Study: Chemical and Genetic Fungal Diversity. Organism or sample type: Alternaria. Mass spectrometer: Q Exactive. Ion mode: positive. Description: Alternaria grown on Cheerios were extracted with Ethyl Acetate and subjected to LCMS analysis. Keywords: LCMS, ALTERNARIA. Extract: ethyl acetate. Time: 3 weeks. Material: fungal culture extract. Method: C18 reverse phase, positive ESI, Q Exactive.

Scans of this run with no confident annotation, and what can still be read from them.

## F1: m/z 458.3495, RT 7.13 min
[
315.1801, 9999 (C16H27O6+)
89.0597, 7699
121.0649, 6005 (C8H9O+)
133.0860, 6005
71.0856, 4345 (C5H11+)
165.0911, 4343 (C10H13O2+)
441.3214, 3401 (C25H45O6+ (loss of NH3))
85.1012, 2497 (C6H13+)
57.0702, 1874 (C4H9+)
209.1173, 1848 (C12H17O3+)
291.2319, 1784
247.2055, 1474 (C17H27O+)
69.0700, 1208 (C5H9+)
316.1838, 1135
177.1124, 1072
147.0805, 1008 (C10H11O+)
93.0700, 643 (C7H9+)
442.3233, 554
]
[M+NH4]+ of C25H44O6; a weak lead is CCCCCCCCCc1ccc(OCCOCCOCCOCCOCCO)cc1 or something close to it. (p = 0.51).
Ranked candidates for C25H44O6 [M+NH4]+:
- CCCCCCC(C)(C)c1ccc(OCCOCCOCCOCCOCCO)cc1: 28%
- CCCCCCCCCc1ccc(OCCOCCOCCOCCOCCO)cc1: 14%
- not listed: 58%

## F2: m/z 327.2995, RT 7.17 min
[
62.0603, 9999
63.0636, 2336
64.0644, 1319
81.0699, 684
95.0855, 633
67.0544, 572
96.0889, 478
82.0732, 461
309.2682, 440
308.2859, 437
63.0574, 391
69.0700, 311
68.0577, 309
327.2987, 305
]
By mass alone: 95.0855 C7H11+, 81.0699 C6H9+, 67.0544 C5H7+, 62.0603 C2H8NO+. Formula: undetermined. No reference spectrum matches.

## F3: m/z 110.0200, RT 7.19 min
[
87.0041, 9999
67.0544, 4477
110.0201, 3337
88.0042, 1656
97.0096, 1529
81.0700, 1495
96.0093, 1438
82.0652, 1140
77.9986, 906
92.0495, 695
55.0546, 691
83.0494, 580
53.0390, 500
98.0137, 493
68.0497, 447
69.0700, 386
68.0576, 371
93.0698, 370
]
Probably not a sample metabolite as such: magnesium adduct ion, MgC2H4N3O+. This scan alone may not settle the call. (p = 0.89)

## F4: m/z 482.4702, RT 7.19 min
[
482.4681, 9999 (C29H60N3O2+ precursor)
156.1384, 9237 (C9H18NO+)
310.3105, 856 (C20H40NO+)
157.1419, 442
170.1540, 309
99.0805, 296
]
Ion formula probably C29H60N3O2+. (p = 0.52)

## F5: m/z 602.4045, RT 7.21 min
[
602.4052, 9999 (C35H56NO7+ precursor)
60.0447, 8149 (C2H6NO+)
280.2637, 1294 (C18H34NO+)
298.2740, 1092 (C18H36NO2+)
95.0856, 929 (C7H11+)
584.3939, 922 (C35H54NO6+ (loss of H2O))
81.0700, 840 (C6H9+)
67.0544, 687 (C5H7+)
83.0856, 478 (C6H11+)
69.0701, 465 (C5H9+)
342.2072, 445 (C21H28NO3+)
109.1013, 381 (C8H13+)
107.0856, 370 (C8H11+)
133.1014, 367 (C10H13+)
93.0699, 354 (C7H9+)
147.1169, 349 (C11H15+)
121.1011, 311
561.3173, 286
]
Ion formula probably C35H56NO7+. (p = 0.81)

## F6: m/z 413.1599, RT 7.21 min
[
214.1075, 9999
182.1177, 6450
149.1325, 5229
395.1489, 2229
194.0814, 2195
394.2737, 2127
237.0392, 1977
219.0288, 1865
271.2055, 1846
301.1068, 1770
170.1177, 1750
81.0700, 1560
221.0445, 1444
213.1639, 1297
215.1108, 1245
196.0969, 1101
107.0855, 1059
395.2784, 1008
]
The ion is C23H25O7+. This scan alone may not settle the call.

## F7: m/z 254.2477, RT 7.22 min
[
254.2479, 9999 (C16H32NO+ precursor)
83.0855, 4277 (C6H11+)
219.2108, 3408 (C16H27+ (loss of H2O + NH3))
97.1012, 3293 (C7H13+)
69.0700, 3193 (C5H9+)
237.2213, 2937 (C16H29O+ (loss of NH3))
135.1169, 2015 (C10H15+)
95.0856, 2007 (C7H11+)
57.0702, 1977 (C4H9+)
81.0700, 1858 (C6H9+)
62.0603, 1766 (C2H8NO+)
121.1012, 1537
114.0914, 1484 (C6H12NO+)
109.1012, 1435 (C8H13+)
149.1326, 1433
71.0856, 1293 (C5H11+)
100.0757, 1224 (C5H10NO+)
97.0649, 1141 (C6H9O+)
]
Likely formula C16H31NO ([M+H]+, ion C16H32NO+). (p = 0.75)

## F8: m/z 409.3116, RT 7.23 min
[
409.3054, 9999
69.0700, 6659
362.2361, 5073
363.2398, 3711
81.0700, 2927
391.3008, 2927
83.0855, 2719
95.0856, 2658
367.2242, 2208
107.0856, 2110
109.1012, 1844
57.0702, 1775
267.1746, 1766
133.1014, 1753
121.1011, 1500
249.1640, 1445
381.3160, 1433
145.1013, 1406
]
Losses from the precursor: H2O to 391.3008, CO to 381.3160. By mass alone: 145.1013 C11H13+, 133.1014 C10H13+, 109.1012 C8H13+, 107.0856 C8H11+, 95.0856 C7H11+, 83.0855 C6H11+, 81.0700 C6H9+, 69.0700 C5H9+, 57.0702 C4H9+. Formula: undetermined. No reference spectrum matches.

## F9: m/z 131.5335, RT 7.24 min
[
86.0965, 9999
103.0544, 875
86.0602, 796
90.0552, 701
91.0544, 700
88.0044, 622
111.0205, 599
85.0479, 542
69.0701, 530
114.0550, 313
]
Formula: undetermined. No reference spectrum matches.

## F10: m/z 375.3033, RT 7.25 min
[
375.3049, 9999 (C28H39+ precursor)
69.0700, 3059 (C5H9+)
249.1640, 2081 (C19H21+)
157.1012, 1864 (C12H13+)
159.1171, 1247 (C12H15+)
250.1718, 1127 (C19H22+•)
107.0856, 1078 (C8H11+)
251.1795, 1075 (C19H23+)
81.0700, 967 (C6H9+)
83.0856, 957 (C6H11+)
57.0702, 906 (C4H9+)
123.1171, 871 (C9H15+)
95.0857, 831 (C7H11+)
60.0447, 738
357.1701, 659
109.1012, 630 (C8H13+)
235.1489, 623 (C18H19+)
223.1483, 603 (C17H19+)
]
Ion formula probably C28H39+. (p = 0.74)

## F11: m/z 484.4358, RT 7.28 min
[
484.4361, 9999 (C29H58NO4+ precursor)
340.3209, 7958 (C21H42NO2+)
283.2632, 3696 (C18H35O2+)
73.0285, 3020 (C3H5O2+)
102.0914, 1827 (C5H12NO+)
341.3242, 976
62.0603, 866 (C2H8NO+)
123.1168, 850 (C9H15+)
300.2896, 771 (C18H38NO2+)
129.0910, 762 (C7H13O2+)
85.0648, 718 (C5H9O+)
59.0494, 501 (C3H7O+)
103.0754, 452 (C5H11O2+)
81.0699, 447 (C6H9+)
284.2666, 352
84.0808, 339 (C5H10N+)
]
Ion formula probably C29H58NO4+. (p = 0.88)

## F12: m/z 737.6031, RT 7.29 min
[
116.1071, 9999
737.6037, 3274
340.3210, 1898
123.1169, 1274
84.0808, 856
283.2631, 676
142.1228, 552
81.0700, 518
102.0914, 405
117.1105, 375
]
Formula candidates: C43H81N2O7+ 0.64. If C43H81N2O7+: main product ions: 340.3210 C21H42NO2+, 283.2631 C18H35O2+, 142.1228 C8H16NO+, 123.1169 C9H15+, 116.1071 C6H14NO+, 102.0914 C5H12NO+, 84.0808 C5H10N+, 81.0700 C6H9+. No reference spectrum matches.

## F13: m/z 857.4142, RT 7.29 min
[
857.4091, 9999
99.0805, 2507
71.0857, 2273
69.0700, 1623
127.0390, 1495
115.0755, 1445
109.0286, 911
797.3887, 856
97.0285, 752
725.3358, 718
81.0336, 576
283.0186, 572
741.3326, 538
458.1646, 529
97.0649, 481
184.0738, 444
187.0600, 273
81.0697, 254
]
By mass alone: 127.0390 C6H7O3+, 115.0755 C6H11O2+, 109.0286 C6H5O2+, 99.0805 C6H11O+, 97.0649 C6H9O+, 97.0285 C5H5O2+, 81.0697 C6H9+, 81.0336 C5H5O+, 71.0857 C5H11+, 69.0700 C5H9+. Formula: undetermined. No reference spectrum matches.

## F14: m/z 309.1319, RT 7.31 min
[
309.1310, 9999 (C14H22NaO6+ precursor)
69.0700, 1087 (C5H9+)
83.0855, 1046 (C6H11+)
95.0856, 1024 (C7H11+)
97.1012, 941 (C7H13+)
81.0700, 931 (C6H9+)
109.1012, 609 (C8H13+)
67.0544, 560 (C5H7+)
230.9826, 531
111.1169, 467 (C8H15+)
121.1012, 437
57.0702, 424 (C4H9+)
55.0546, 413 (C4H7+)
212.9719, 411
93.0701, 345 (C7H9+)
147.1171, 339 (C11H15+)
226.9513, 326
133.1010, 320 (C10H13+)
]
Likely formula C14H22O6 ([M+Na]+, ion C14H22NaO6+). (p = 0.71)

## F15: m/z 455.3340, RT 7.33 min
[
69.0700, 9999 (C5H9+)
393.3157, 3313
83.0856, 3188 (C6H11+)
375.3049, 1927
57.0702, 1784 (C4H9+)
95.0856, 1716 (C7H11+)
109.1013, 1578 (C8H13+)
81.0700, 1527 (C6H9+)
455.3292, 1463 (C24H48NaO6+ precursor)
437.2644, 1404
119.0856, 1391 (C9H11+)
125.1327, 1333 (C9H17+)
131.0857, 1283 (C10H11+)
251.1795, 1239
269.1902, 1171
121.1013, 1035
107.0856, 1028 (C8H11+)
93.0699, 947 (C7H9+)
]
Ion formula probably C24H48NaO6+. The call may need more than this one scan. (p = 0.67)

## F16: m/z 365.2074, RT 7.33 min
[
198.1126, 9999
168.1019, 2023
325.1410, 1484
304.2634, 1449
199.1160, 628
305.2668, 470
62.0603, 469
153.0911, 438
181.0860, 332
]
Formula candidates: C19H29N2O5+ 0.18. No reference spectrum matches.

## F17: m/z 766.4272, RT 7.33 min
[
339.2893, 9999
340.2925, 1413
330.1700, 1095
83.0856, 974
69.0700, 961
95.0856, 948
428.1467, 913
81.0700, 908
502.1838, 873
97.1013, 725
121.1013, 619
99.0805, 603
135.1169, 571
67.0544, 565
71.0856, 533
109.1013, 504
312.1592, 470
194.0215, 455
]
By mass alone: 135.1169 C10H15+, 109.1013 C8H13+, 99.0805 C6H11O+, 97.1013 C7H13+, 95.0856 C7H11+, 83.0856 C6H11+, 81.0700 C6H9+, 71.0856 C5H11+, 69.0700 C5H9+, 67.0544 C5H7+. Formula: undetermined. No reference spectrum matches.

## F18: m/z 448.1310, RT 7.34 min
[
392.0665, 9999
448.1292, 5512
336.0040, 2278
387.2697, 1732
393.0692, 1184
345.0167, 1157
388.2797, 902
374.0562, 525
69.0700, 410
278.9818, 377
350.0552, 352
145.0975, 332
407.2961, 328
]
Likely metal adduct ion. (p = 0.50)

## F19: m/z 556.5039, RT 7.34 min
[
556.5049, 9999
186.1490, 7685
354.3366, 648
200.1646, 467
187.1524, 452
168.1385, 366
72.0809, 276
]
Formula candidates: C32H66N3O4+ 0.09. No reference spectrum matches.

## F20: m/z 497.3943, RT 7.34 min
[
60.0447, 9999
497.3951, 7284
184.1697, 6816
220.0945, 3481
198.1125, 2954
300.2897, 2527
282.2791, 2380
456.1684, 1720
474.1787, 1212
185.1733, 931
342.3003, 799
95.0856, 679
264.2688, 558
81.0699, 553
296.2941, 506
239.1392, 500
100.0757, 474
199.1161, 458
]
By mass alone: 95.0856 C7H11+, 81.0699 C6H9+, 60.0447 C2H6NO+. Formula: undetermined. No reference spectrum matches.

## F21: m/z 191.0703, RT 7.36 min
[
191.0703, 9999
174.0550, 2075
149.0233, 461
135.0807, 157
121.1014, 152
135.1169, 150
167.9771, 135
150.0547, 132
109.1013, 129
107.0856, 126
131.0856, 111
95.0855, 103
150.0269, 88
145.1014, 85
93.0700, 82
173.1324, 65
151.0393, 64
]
Probably not a sample metabolite as such: calcium adduct ion, CaC5H15N2O3+. (p = 0.57)

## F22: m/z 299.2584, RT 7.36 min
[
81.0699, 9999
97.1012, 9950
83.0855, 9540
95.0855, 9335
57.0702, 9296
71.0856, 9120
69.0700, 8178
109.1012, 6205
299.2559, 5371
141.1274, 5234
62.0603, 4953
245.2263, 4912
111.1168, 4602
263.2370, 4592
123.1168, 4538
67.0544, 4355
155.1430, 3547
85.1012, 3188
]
Losses from the precursor: 2 H2O to 263.2370, 3 H2O to 245.2263. By mass alone: 155.1430 C10H19O+, 141.1274 C9H17O+, 123.1168 C9H15+, 111.1168 C8H15+, 109.1012 C8H13+, 97.1012 C7H13+, 95.0855 C7H11+, 85.1012 C6H13+, 83.0855 C6H11+, 81.0699 C6H9+, 71.0856 C5H11+, 69.0700 C5H9+, 67.0544 C5H7+, 62.0603 C2H8NO+, 57.0702 C4H9+. Formula: undetermined. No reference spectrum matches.

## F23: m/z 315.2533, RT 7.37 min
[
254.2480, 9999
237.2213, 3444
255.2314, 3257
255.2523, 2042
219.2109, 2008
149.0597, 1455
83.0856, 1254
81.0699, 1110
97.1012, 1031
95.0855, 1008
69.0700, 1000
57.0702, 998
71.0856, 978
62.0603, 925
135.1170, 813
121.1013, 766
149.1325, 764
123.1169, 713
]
Likely formula C18H34O4 ([M+H]+, ion C18H35O4+).

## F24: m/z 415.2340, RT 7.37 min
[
58.0654, 9999 (C3H8N+)
312.1707, 5795 (C18H22N3O2+)
373.2373, 4255 (C21H31N3O3+•)
181.0496, 4013 (C9H9O4+)
119.0856, 3010 (C9H11+)
398.2693, 2712
415.2341, 2712 (C22H31N4O4+ precursor)
171.1494, 2431 (C9H19N2O+)
214.1075, 2289 (C10H16NO4+)
256.1807, 2240 (C16H22N3+)
200.0920, 2171 (C9H14NO4+)
302.1500, 1789 (C16H20N3O3+)
199.1445, 1782 (C10H19N2O2+)
374.2386, 1705
95.0856, 1517 (C7H11+)
109.1013, 1499 (C8H13+)
81.0699, 1490 (C6H9+)
330.1813, 1473 (C18H24N3O3+ (loss of C4H7NO))
]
[M+H]+ of C22H30N4O4; probably Tentoxin, CC(C)CC1NC(=O)C(C)N(C)C(=O)CNC(=O)C(=Cc2ccccc2)N(C)C1=O or a near isomer. (p = 0.86).
Ranked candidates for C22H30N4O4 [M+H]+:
- Tentoxin, CC(C)CC1NC(=O)C(C)N(C)C(=O)CNC(=O)C(=Cc2ccccc2)N(C)C1=O: 49%
- CCCCC1NC(=O)C(C)N(C)C(=O)CNC(=O)C(=Cc2ccccc2)N(C)C1=O: 5%
- CC(C)CC1NC(=O)C(=Cc2ccccc2)N(C)C(=O)CNC(=O)C(C)N(C)C1=O: 4%
- CC(C)CC1NC(=O)CNC(=O)C(=Cc2ccccc2)N(C)C(=O)C(C)N(C)C1=O: 3%
- CCC(C)C1NC(=O)C(C)N(C)C(=O)CNC(=O)C(=Cc2ccccc2)N(C)C1=O (in silico): 3%
- not listed: 36%

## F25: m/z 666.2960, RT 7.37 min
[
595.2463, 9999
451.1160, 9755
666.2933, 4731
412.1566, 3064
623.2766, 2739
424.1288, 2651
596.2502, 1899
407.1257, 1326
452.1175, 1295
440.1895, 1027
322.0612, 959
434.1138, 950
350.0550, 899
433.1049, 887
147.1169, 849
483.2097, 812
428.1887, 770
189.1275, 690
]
By mass alone: 147.1169 C11H15+. Formula: undetermined. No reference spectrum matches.
